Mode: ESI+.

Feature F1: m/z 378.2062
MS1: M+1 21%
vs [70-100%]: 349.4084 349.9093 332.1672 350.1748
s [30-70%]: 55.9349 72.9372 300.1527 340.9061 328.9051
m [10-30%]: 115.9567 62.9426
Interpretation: Probably not a sample metabolite as such: iron adduct ion, FeC17H38O5+. This scan alone may not settle the call. (p = 0.70). Retention time: 958 s. Energy setting: 32.

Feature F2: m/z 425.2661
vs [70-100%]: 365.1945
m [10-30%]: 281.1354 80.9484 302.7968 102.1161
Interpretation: Tentative composition C25H38NaO4+. Another ion of the same compound would help confirm this. The spectrum may be mixed. Retention time: 958 s. Energy setting: 32.

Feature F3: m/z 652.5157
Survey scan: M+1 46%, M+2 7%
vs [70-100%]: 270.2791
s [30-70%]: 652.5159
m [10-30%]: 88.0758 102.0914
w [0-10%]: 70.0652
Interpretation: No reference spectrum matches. Tentative formulas, best first: C38H70NO7+ (score 0.72, explains 100%). The first would be C38H69NO7 as [M+H]+. If C38H70NO7+: assigned ions: 270.2791 C17H36NO+, 102.0914 C5H12NO+, 88.0758 C4H10NO+, 70.0652 C4H8N+. Retention time: 959 s. Energy setting: 32.

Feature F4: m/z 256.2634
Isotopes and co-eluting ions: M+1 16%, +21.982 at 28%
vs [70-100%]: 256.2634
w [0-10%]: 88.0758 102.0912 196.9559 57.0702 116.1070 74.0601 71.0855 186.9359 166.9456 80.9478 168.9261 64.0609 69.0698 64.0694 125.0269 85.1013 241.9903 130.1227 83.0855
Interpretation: Likely Palmitamide, CCCCCCCCCCCCCCCC(N)=O or a close isomer (C16H33NO, [M+H]+). Likely class: Fatty Acyls. (p = 0.84). Retention time: 959 s. Energy setting: 32.
Ranked candidates for C16H33NO [M+H]+: Palmitamide, CCCCCCCCCCCCCCCC(N)=O (0.84) | none of these (0.16)
Annotated peaks: m/z 57.0702 C4H9+ | m/z 69.0698 C5H9+ | m/z 71.0855 C5H11+ | m/z 74.0601 C3H8NO+ | m/z 83.0855 C6H11+ | m/z 85.1013 C6H13+ | m/z 88.0758 C4H10NO+ | m/z 102.0912 C5H12NO+ | m/z 116.1070 C6H14NO+ | m/z 130.1227 C7H16NO+ | m/z 256.2634 precursor

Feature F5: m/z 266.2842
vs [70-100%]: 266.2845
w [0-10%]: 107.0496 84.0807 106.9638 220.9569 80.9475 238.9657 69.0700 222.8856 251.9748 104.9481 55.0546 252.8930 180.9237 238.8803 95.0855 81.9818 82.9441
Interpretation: Tentative composition C18H36N+. May be an in-source fragment. The spectrum may be mixed. Retention time: 960 s. Energy setting: 32.

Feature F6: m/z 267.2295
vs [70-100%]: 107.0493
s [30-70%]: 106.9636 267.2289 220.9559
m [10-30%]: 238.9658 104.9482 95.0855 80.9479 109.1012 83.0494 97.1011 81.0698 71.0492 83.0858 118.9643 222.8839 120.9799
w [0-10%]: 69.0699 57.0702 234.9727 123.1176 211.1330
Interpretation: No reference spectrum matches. Formula: undetermined. By mass alone: 57.0702 C4H9+. The spectrum may be mixed. Retention time: 960 s. Energy setting: 32.

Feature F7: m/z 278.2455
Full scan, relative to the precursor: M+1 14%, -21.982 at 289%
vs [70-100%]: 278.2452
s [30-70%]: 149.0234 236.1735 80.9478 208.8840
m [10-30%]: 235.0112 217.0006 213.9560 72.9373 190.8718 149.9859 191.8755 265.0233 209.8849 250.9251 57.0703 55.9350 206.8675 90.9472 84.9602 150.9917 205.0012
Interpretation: The ion is C16H33NNaO+. Another ion of the same compound would help confirm this. Some main peaks are unassigned, so the spectrum may be mixed. Retention time: 961 s. Energy setting: 32.

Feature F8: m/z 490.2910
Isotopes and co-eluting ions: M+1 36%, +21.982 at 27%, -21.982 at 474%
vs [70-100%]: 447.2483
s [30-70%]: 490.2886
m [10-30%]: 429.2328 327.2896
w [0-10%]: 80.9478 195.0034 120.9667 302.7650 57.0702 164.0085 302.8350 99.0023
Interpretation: Tentatively the lipid LPE 17:0 (C22H46NO7P, [M+Na]+). (p = 0.95). Retention time: 961 s. Energy setting: 32.
Annotated peaks: m/z 57.0702 C4H9+ | m/z 164.0085 C2H8NNaO4P+ | m/z 195.0034 C3H9NaO6P+ | m/z 327.2896 C20H39O3+ | m/z 447.2483 C20H41NaO7P+ (C2H5N lost) | m/z 490.2886 precursor

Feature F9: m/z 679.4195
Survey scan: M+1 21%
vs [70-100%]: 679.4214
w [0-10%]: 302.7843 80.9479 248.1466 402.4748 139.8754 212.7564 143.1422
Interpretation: Tentative composition C39H60NaO8+. This scan alone may not settle the call. Retention time: 961 s. Energy setting: 32.

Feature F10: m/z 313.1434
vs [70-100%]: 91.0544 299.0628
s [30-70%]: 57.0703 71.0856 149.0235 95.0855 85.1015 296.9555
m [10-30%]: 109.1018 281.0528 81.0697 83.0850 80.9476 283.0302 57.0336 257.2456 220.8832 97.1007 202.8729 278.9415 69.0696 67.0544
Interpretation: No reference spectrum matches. Formula: undetermined. By mass alone: 109.1018 C8H13+, 97.1007 C7H13+, 95.0855 C7H11+, 91.0544 C7H7+, 85.1015 C6H13+, 81.0697 C6H9+, 71.0856 C5H11+, 69.0696 C5H9+, 67.0544 C5H7+, 57.0703 C4H9+, 57.0336 C3H5O+. Possible markers: 91.0544 (benzyl or tropylium). The spectrum may be mixed. Retention time: 961 s. Energy setting: 32.

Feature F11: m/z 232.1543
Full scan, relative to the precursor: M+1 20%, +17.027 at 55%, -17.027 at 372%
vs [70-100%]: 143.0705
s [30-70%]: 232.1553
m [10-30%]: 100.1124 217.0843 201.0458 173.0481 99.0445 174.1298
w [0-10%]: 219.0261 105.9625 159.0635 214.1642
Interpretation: Tentative composition C11H22NO4+. (p = 0.68). Retention time: 961 s. Energy setting: 32.
Annotated peaks: m/z 99.0445 C5H7O2+ | m/z 100.1124 C6H14N+ | m/z 143.0705 C7H11O3+ (C4H11NO lost) | m/z 232.1553 precursor

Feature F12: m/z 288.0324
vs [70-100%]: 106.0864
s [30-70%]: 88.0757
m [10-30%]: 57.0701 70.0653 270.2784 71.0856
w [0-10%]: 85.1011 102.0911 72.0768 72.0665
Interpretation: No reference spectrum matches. Formula: undetermined. By mass alone: 85.1011 C6H13+, 71.0856 C5H11+, 70.0653 C4H8N+, 57.0701 C4H9+. Possible markers: 70.0653 (proline immonium). The spectrum may be mixed. Retention time: 961 s. Energy setting: 32.

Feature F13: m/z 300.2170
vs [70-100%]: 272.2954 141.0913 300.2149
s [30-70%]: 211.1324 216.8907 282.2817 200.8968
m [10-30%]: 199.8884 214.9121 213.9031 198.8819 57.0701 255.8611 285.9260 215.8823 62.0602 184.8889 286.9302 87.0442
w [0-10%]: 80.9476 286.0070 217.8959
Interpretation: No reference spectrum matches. Formula: undetermined. By mass alone: 141.0913 C8H13O2+, 87.0442 C4H7O2+, 62.0602 C2H8NO+, 57.0701 C4H9+. The spectrum may be mixed. Retention time: 962 s. Energy setting: 32.

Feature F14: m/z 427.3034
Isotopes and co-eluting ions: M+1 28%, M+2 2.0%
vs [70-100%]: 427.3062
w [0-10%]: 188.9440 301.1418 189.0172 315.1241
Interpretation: Tentative composition C24H43O6+. This scan alone may not settle the call. Retention time: 962 s. Energy setting: 32.

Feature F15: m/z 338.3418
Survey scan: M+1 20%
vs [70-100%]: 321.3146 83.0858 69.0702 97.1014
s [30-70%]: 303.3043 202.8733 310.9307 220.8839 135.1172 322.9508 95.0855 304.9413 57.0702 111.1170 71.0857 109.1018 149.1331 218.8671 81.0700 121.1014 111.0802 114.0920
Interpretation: Probably FA 22:1 amide, C22H43NO, as [M+H]+. (p = 0.82). Retention time: 962 s. Energy setting: 32.
Annotated peaks: m/z 57.0702 C4H9+ | m/z 69.0702 C5H9+ | m/z 71.0857 C5H11+ | m/z 81.0700 C6H9+ | m/z 83.0858 C6H11+ | m/z 95.0855 C7H11+ | m/z 97.1014 C7H13+ | m/z 109.1018 C8H13+ | m/z 111.0802 C7H11O+ | m/z 111.1170 C8H15+ | m/z 114.0920 C6H12NO+ | m/z 121.1014 C9H13+ | m/z 135.1172 C10H15+ | m/z 149.1331 C11H17+ | m/z 303.3043 C22H39+ (H2O + NH3 lost) | m/z 321.3146 C22H41O+ (NH3 lost)

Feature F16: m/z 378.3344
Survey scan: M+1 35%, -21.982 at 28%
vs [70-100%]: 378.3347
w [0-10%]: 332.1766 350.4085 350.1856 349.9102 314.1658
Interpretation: Tentative composition C22H45NNaO2+. Another ion of the same compound would help confirm this. Retention time: 962 s. Energy setting: 32.

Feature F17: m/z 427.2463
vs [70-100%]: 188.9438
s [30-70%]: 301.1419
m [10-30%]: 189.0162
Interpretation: The ion is C24H36NaO5+. This scan alone may not settle the call. The spectrum may be mixed. Retention time: 963 s. Energy setting: 32.

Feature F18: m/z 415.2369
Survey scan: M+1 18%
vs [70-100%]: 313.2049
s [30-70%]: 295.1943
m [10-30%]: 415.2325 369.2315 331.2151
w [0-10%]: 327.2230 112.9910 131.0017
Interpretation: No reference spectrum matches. Tentative formulas, best first: C19H35N4O4S+ (score 0.15, explains 79%). Neutral losses: CH2O2 to 369.2315. Retention time: 963 s. Energy setting: 32.

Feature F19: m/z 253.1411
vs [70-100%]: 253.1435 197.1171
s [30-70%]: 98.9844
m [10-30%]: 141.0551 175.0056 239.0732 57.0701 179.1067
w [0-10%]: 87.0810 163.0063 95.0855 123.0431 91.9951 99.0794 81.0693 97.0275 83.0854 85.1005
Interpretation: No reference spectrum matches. Tentative formulas, best first: C12H22NaO4+ (score 0.11, explains 59%). By mass alone: 95.0855 C7H11+, 87.0810 C5H11O+, 83.0854 C6H11+, 57.0701 C4H9+. The spectrum may be mixed. Retention time: 963 s. Energy setting: 32.

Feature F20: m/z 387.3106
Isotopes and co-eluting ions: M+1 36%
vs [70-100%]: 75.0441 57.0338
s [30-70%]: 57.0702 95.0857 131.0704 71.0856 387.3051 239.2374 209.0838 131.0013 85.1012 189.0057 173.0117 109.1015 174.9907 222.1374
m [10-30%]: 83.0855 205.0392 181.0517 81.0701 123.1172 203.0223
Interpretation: Tentative composition C22H43O5+. (p = 0.68). Retention time: 963 s. Energy setting: 32.
Annotated peaks: m/z 57.0338 C3H5O+ | m/z 57.0702 C4H9+ | m/z 71.0856 C5H11+ | m/z 75.0441 C3H7O2+ | m/z 81.0701 C6H9+ | m/z 83.0855 C6H11+ | m/z 85.1012 C6H13+ | m/z 95.0857 C7H11+ | m/z 109.1015 C8H13+ | m/z 123.1172 C9H15+ | m/z 131.0704 C6H11O3+ | m/z 239.2374 C16H31O+

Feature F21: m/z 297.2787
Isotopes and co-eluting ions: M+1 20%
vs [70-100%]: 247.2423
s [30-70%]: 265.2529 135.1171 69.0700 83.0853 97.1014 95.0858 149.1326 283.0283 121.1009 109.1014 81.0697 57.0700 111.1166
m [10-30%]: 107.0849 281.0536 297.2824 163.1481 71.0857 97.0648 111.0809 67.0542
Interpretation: Tentatively the lipid FA 18:1 methyl ester (C19H36O2, [M+H]+). (p = 0.64). Retention time: 964 s. Energy setting: 32.
Annotated peaks: m/z 57.0700 C4H9+ | m/z 67.0542 C5H7+ | m/z 69.0700 C5H9+ | m/z 71.0857 C5H11+ | m/z 81.0697 C6H9+ | m/z 83.0853 C6H11+ | m/z 95.0858 C7H11+ | m/z 97.0648 C6H9O+ | m/z 97.1014 C7H13+ | m/z 107.0849 C8H11+ | m/z 109.1014 C8H13+ | m/z 111.0809 C7H11O+ | m/z 111.1166 C8H15+ | m/z 121.1009 C9H13+ | m/z 135.1171 C10H15+ | m/z 149.1326 C11H17+ | m/z 163.1481 C12H19+ | m/z 247.2423 C18H31+ (CH6O2 lost) | m/z 265.2529 C18H33O+ (CH4O lost) | m/z 297.2824 precursor

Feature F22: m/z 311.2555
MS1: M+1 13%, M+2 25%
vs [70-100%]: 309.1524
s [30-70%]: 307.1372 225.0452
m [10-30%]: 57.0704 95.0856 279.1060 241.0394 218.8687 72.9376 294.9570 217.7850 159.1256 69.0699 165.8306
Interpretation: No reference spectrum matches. Formula: undetermined. By mass alone: 95.0856 C7H11+, 69.0699 C5H9+, 57.0704 C4H9+. Retention time: 964 s. Energy setting: 32.

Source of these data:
Organism or sample type: Homo sapiens
Instrument: Thermo Q Exactive HF-X Orbitrap
Sample: material: seminal plasma; clinical group: normal semen quality; birth outcome: Not-live birth; seminal quality: NSQ; chromatography: Reversed phase; Acquity UPLC HSS T3 C18 (100 x 2.1mm, 1.8um)
Study: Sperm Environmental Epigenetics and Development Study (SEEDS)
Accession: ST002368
